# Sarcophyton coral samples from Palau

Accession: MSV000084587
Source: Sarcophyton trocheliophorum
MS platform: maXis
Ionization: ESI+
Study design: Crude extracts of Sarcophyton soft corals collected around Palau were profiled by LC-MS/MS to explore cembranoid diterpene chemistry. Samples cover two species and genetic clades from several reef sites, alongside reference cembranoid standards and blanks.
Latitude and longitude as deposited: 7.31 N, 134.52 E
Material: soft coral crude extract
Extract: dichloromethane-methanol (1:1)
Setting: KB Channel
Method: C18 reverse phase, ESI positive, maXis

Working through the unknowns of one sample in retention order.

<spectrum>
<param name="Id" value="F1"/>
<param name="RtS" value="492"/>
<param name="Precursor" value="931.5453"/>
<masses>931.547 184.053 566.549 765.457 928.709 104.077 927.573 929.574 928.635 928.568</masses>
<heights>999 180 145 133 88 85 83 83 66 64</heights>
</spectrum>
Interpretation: Not annotated.

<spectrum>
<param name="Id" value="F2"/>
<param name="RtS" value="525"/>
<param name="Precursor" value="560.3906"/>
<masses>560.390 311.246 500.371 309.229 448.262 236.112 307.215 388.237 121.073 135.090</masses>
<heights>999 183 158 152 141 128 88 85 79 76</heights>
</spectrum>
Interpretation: Not annotated.

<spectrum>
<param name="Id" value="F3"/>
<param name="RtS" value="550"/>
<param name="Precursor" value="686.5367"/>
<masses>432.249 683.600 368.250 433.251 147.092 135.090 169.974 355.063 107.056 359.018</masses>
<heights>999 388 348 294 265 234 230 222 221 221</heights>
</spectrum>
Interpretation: Unknown.

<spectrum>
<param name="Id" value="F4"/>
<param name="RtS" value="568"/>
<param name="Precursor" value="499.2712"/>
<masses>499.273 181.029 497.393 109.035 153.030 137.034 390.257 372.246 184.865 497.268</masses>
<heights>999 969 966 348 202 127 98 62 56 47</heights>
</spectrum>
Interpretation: Small ions: 153.030 C6H5N2O3+, 137.034 C6H5N2O2+.

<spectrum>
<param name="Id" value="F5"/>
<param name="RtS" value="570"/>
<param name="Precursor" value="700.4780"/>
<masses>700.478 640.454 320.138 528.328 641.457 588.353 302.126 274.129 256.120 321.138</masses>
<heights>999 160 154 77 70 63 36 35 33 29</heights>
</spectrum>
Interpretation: Ion formula probably C41H66NO8+. A better scan would help confirm this.

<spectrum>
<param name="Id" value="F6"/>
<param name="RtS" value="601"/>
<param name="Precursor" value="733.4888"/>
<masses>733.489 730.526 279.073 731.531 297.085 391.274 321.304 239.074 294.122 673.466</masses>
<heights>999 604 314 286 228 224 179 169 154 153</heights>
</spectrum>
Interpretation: Precursor loses C2H4O2 to 673.466.

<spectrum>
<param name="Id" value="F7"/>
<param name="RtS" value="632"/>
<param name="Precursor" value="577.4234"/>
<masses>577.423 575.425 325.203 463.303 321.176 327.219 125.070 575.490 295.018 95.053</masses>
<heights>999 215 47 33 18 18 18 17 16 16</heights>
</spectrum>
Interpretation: No annotation.

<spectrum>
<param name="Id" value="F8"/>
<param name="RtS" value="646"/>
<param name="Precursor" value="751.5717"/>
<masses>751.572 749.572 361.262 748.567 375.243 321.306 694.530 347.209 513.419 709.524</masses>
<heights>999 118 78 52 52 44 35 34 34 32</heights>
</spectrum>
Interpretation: Precursor loses C3H6 to 709.524.

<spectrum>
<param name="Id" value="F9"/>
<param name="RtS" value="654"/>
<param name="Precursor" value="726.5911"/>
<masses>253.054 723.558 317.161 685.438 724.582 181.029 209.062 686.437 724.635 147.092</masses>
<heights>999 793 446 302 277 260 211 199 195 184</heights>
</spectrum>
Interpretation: Not annotated.

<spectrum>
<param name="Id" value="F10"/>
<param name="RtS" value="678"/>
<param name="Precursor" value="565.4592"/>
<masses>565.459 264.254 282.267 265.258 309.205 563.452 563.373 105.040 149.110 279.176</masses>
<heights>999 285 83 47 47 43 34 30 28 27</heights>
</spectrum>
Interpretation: Not annotated.
